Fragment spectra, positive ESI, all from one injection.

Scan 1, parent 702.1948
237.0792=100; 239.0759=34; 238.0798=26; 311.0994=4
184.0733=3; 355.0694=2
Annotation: No formula scored well. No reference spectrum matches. tR 3280 s.

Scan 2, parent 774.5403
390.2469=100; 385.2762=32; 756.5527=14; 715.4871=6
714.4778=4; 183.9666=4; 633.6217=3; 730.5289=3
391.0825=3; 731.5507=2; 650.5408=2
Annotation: Best ion formula, uncertain: C45H77NO7P+. Class: Glycerophospholipids. Confidence 0.87. tR 3284 s.
Assigned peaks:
- 385.2762 = C28H35N+•

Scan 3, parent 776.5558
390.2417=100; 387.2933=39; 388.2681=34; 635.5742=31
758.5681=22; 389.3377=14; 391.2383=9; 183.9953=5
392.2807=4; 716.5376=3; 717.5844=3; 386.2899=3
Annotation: The ion is C45H79NO7P+. Class: Glycerophospholipids. This scan alone may not settle the call. Confidence 0.97. tR 3292 s.
Assigned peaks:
- 635.5742 = C44H75O2+
- 392.2807 = C23H38NO4+
- 387.2933 = C28H37N+•

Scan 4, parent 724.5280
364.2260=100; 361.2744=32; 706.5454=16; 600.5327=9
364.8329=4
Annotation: Best ion formula, uncertain: C41H75NO7P+. Class: Glycerophospholipids. Confidence 0.85. tR 3367 s.
Assigned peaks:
- 361.2744 = C23H37O3+

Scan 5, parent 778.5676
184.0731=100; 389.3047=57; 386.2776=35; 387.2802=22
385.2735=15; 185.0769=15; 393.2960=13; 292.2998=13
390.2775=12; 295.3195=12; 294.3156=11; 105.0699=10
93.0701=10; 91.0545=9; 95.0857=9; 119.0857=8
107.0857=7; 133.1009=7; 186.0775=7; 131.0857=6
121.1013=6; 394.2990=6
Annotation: Fragments with one fitting formula: 133.1009 C10H13+, 131.0857 C10H11+, 121.1013 C9H13+, 119.0857 C9H11+, 107.0857 C8H11+, 105.0699 C8H9+, 95.0857 C7H11+, 93.0701 C7H9+, 91.0545 C7H7+. No formula scored well. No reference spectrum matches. tR 3402 s.

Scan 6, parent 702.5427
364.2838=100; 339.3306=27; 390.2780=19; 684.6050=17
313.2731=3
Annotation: Best ion formula, uncertain: C39H77NO7P+. Confidence 0.62. tR 3419 s.
Assigned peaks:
- 390.2780 = C20H41NO4P+
- 364.2838 = C22H38NO3+

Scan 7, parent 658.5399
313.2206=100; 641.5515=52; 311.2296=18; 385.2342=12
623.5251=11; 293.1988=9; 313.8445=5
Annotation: The ion is C41H72NO5+. This scan alone may not settle the call. Some main peaks are unassigned, so the spectrum may be mixed. tR 3422 s.

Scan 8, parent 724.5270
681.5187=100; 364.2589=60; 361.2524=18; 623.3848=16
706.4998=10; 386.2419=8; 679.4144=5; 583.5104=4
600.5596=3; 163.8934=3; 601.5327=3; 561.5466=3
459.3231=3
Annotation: Ion C39H76NNaO7P+, likely [M+Na]+ of C39H76NO7P; structure open. Class: Glycerophospholipids. This scan alone may not settle the call. Confidence 0.88. tR 3428 s.
Assigned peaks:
- 681.5187 = C38H75NaO6P+ (loss of HNCO)
- 386.2419 = C18H38NNaO4P+
- 361.2524 = C26H33O+

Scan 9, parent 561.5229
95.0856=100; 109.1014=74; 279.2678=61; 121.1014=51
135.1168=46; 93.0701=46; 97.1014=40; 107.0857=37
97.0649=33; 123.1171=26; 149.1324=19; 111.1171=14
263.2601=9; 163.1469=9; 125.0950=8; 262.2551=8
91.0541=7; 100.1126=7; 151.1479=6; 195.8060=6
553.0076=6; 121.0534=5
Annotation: Ion C37H69O3+, likely [M+H]+ of C37H68O3; structure open. Confidence 0.80. tR 3430 s.
Assigned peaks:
- 279.2678 = C19H35O+
- 151.1479 = C11H19+
- 149.1324 = C11H17+
- 135.1168 = C10H15+
- 123.1171 = C9H15+
- 121.1014 = C9H13+
- 111.1171 = C8H15+
- 109.1014 = C8H13+
- 107.0857 = C8H11+
- 97.1014 = C7H13+
- 97.0649 = C6H9O+
- 95.0856 = C7H11+
- 93.0701 = C7H9+
- 91.0541 = C7H7+

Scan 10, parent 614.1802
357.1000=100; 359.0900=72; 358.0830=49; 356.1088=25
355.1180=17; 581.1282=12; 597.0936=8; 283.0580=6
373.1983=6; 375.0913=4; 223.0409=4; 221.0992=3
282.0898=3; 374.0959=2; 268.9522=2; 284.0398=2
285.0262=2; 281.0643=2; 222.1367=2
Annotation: Formula candidates: C29H32N3O10S+ (88% of fragment height). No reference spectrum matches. tR 3444 s.

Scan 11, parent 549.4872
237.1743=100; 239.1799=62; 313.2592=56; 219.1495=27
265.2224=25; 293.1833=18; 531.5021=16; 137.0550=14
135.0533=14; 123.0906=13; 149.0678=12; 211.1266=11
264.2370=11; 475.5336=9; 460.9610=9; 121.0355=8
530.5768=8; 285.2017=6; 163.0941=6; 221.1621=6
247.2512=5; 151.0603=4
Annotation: The ion is C35H65O4+. This scan alone may not settle the call. tR 3448 s.

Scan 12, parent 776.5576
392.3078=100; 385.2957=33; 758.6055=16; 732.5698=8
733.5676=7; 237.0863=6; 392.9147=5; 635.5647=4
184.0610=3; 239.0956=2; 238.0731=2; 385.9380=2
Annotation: The ion is C45H79NO7P+. Class: Glycerophospholipids. This scan alone may not settle the call. Confidence 0.98. tR 3450 s.
Assigned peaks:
- 732.5698 = C44H79NO5P+ (loss of CO2)

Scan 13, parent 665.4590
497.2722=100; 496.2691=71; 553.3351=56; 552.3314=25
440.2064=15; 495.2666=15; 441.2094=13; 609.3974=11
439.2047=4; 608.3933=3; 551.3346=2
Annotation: Best ion formula, uncertain: C42H64O4P+. The selected precursor is its M+2 isotope peak. tR 3454 s.

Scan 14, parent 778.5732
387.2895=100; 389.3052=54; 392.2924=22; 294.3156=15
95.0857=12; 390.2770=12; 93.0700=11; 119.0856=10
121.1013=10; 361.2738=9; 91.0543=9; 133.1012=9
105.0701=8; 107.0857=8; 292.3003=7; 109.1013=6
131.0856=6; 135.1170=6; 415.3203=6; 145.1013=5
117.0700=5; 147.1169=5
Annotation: Ion C45H81NO7P+, likely [M+H]+ of C45H80NO7P; structure open. Class: Glycerophospholipids. Confidence 0.97. tR 3464 s.
Assigned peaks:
- 415.3203 = C27H43O3+
- 392.2924 = C20H43NO4P+
- 390.2770 = C20H41NO4P+
- 389.3052 = C25H41O3+
- 387.2895 = C25H39O3+
- 361.2738 = C23H37O3+
- 294.3156 = C20H40N+
- 292.3003 = C20H38N+
- 147.1169 = C11H15+
- 145.1013 = C11H13+
- 135.1170 = C10H15+
- 133.1012 = C10H13+
- 131.0856 = C10H11+
- 121.1013 = C9H13+
- 119.0856 = C9H11+
- 117.0700 = C9H9+
- 109.1013 = C8H13+
- 107.0857 = C8H11+
- 105.0701 = C8H9+
- 95.0857 = C7H11+
- 93.0700 = C7H9+
- 91.0543 = C7H7+

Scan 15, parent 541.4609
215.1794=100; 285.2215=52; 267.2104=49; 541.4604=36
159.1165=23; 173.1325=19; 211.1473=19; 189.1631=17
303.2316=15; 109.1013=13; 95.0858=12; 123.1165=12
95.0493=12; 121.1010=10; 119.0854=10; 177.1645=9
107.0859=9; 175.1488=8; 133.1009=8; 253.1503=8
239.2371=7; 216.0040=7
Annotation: Best ion formula, uncertain: C36H61O3+. This scan alone may not settle the call. Confidence 0.90. tR 3475 s.
Assigned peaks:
- 541.4604 = C36H61O3+ precursor
- 303.2316 = C20H31O2+
- 285.2215 = C20H29O+
- 267.2104 = C20H27+
- 239.2371 = C16H31O+
- 215.1794 = C16H23+
- 189.1631 = C14H21+
- 177.1645 = C13H21+
- 175.1488 = C13H19+
- 173.1325 = C13H17+
- 159.1165 = C12H15+
- 133.1009 = C10H13+
- 123.1165 = C9H15+
- 121.1010 = C9H13+
- 119.0854 = C9H11+
- 109.1013 = C8H13+
- 107.0859 = C8H11+
- 95.0858 = C7H11+
- 95.0493 = C6H7O+

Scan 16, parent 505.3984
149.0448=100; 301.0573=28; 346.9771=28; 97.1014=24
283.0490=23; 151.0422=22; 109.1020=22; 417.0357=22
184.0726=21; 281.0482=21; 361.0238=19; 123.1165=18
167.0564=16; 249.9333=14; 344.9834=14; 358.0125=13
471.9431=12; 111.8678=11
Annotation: Fragments with one fitting formula: 167.0564 C6H7N4O2+, 149.0448 C5H9O5+, 123.1165 C9H15+, 97.1014 C7H13+. No formula scored well. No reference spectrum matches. tR 3491 s.

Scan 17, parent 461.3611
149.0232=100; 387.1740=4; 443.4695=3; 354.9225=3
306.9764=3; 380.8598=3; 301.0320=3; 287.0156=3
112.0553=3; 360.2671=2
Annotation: Best ion formula, uncertain: C29H49O4+. Confidence 0.59. tR 3492 s.
Assigned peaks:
- 149.0232 = C8H5O3+
Ranked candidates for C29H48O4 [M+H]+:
- 1-O-decyl 2-O-undecyl benzene-1,2-dicarboxylate, CCCCCCCCCCCOC(=O)c1ccccc1C(=O)OCCCCCCCCCC (16%)
- 1-O-decyl 2-O-(9-methyldecyl) benzene-1,2-dicarboxylate, CCCCCCCCCCOC(=O)c1ccccc1C(=O)OCCCCCCCCC(C)C (5%)
- 1-O-hexadecyl 2-O-(3-methylbutyl) benzene-1,2-dicarboxylate, CCCCCCCCCCCCCCCCOC(=O)c1ccccc1C(=O)OCCC(C)C (4%)
- 2-O-(8-methylnonyl) 1-O-undecyl benzene-1,2-dicarboxylate, CCCCCCCCCCCOC(=O)c1ccccc1C(=O)OCCCCCCCC(C)C (3%)
- other (72%)

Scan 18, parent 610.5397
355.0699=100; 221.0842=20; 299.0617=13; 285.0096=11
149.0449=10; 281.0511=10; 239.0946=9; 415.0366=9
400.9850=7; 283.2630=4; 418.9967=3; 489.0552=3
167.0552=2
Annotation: Reads as siloxane background ion. Confidence 0.95. tR 3498 s.

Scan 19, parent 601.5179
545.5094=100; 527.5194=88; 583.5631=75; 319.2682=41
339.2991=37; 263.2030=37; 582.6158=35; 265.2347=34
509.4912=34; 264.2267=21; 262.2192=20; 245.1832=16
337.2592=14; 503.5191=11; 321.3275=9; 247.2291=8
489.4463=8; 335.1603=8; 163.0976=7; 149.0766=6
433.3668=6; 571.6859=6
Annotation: Best ion formula, uncertain: C39H69O4+. This scan alone may not settle the call. Some main peaks are unassigned, so the spectrum may be mixed. tR 3500 s.

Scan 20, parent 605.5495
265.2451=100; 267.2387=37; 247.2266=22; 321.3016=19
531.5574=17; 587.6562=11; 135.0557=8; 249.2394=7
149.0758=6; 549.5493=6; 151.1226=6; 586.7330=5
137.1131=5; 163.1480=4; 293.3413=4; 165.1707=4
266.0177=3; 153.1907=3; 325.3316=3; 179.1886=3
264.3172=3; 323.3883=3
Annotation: The ion is C39H73O4+. This scan alone may not settle the call. tR 3502 s.

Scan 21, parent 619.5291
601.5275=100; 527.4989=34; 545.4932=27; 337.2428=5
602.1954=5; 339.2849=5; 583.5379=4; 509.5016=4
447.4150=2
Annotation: Best ion formula, uncertain: C39H71O5+. tR 3507 s.

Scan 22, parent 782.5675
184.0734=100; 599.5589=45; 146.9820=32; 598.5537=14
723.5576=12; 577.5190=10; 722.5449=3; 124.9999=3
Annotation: Best ion formula, uncertain: C44H81NO8P+. This scan alone may not settle the call. Confidence 0.72. tR 3509 s.
Assigned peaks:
- 723.5576 = C42H78NO6P+•
- 599.5589 = C37H75O5+
- 577.5190 = C37H69O4+
- 184.0734 = C5H15NO4P+

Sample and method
Organism or sample type: Mus musculus
Acquired on: LTQ Orbitrap Velos Pro
Run details: method: lipidomics LC-MS/MS positive mode, LTQ Orbitrap Velos Pro; material: lung; time: 4 days
Dataset: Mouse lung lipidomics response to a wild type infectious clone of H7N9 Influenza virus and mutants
